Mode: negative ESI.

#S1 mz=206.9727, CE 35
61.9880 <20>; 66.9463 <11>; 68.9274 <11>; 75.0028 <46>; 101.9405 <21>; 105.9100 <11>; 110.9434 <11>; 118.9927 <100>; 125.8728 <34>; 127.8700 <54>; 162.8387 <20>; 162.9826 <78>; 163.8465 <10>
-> Likely inorganic or metal-containing ion. (p = 0.80). tR 2.3 min.

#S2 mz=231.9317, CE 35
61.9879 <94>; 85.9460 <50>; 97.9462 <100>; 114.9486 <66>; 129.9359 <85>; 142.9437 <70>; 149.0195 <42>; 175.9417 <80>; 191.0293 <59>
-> Likely inorganic or metal-containing ion. (p = 0.80). tR 2.3 min.

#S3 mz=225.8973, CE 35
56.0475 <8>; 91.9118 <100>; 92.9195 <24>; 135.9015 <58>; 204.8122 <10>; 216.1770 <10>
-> Likely inorganic or metal-containing ion. (p = 0.80). tR 2.3 min.

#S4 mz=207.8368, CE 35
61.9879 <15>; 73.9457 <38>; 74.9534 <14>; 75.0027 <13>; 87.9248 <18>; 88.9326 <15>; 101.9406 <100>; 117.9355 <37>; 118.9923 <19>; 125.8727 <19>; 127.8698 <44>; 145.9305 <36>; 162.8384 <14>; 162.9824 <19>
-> Likely inorganic or metal-containing ion. (p = 0.80) The spectrum may be mixed. tR 2.3 min.

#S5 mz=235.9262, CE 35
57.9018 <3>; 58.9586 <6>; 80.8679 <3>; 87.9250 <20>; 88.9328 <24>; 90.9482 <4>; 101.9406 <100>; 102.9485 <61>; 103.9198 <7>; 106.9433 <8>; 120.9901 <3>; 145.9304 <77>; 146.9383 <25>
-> Likely inorganic or metal-containing ion. (p = 0.80). tR 2.4 min.

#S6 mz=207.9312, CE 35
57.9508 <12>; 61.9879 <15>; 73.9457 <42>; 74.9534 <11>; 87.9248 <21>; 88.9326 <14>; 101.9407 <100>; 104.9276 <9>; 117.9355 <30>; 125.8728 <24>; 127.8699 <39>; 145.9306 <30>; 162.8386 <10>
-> Likely inorganic or metal-containing ion. (p = 0.80). tR 2.4 min.

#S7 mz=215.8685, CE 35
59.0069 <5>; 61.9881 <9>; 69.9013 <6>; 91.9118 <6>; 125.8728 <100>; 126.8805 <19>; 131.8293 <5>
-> Likely inorganic or metal-containing ion. (p = 0.80). tR 2.4 min.

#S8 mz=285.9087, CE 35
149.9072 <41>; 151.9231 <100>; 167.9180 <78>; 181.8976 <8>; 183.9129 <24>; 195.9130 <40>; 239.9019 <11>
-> Likely inorganic or metal-containing ion. (p = 0.80). tR 2.4 min.

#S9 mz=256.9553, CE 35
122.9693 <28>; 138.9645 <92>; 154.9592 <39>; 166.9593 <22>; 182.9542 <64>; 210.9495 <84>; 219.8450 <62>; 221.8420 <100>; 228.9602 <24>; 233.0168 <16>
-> Likely inorganic or metal-containing ion. (p = 0.80). tR 2.4 min.

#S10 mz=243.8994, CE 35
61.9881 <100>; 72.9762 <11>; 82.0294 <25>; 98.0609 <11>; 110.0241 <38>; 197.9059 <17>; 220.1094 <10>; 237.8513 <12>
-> Likely inorganic or metal-containing ion. A better scan would help confirm this. (p = 0.78). tR 2.4 min.

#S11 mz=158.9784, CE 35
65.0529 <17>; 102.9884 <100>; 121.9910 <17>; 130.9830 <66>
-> Probably not a sample metabolite as such: magnesium adduct ion, MgC3H3O6-. A better scan would help confirm this. (p = 0.84). tR 2.4 min.

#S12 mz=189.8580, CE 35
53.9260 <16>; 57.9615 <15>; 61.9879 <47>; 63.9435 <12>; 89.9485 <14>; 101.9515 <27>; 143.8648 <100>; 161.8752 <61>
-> Likely inorganic or metal-containing ion. (p = 0.80). tR 2.4 min.

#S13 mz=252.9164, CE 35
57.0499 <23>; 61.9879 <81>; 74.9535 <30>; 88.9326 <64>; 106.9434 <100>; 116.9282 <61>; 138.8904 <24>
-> Likely inorganic or metal-containing ion. (p = 0.80). tR 2.4 min.

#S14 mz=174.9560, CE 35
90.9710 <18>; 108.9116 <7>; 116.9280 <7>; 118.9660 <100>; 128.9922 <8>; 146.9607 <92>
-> Probably not a sample metabolite as such: calcium adduct ion, CaC3H3O6-. (p = 0.89). tR 2.4 min.

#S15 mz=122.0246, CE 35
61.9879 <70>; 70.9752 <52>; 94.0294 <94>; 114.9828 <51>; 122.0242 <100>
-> Best ion formula, uncertain: C6H4NO2-. A better scan would help confirm this. tR 2.4 min.

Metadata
Organism or sample type: Vibrio cholerae
Instrument: Thermo Fusion Orbitrap
Strain: N16961 background
Material: bacterial cells
Method: rp neg
Run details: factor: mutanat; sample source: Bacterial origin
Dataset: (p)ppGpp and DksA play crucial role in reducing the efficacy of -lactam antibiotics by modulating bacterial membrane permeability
